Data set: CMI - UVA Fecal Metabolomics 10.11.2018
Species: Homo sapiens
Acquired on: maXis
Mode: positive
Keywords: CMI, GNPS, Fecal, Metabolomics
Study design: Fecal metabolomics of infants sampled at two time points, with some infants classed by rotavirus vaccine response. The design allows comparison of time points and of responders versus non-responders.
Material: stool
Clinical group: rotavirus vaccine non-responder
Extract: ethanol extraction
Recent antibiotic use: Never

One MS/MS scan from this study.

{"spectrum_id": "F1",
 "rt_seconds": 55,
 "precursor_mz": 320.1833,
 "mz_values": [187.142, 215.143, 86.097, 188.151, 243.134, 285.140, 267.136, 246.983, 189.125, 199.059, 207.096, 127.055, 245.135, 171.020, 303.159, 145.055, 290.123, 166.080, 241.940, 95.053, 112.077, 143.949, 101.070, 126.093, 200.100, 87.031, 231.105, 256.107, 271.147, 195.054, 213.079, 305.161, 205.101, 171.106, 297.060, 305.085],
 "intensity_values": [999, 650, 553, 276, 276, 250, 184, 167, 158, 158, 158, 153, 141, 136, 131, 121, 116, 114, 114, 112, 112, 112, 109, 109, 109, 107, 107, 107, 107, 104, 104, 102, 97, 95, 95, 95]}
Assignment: Fragments with one fitting formula: 86.097 C5H12N+. Often a marker: 86.097 (leucine or isoleucine immonium); isomers are possible.
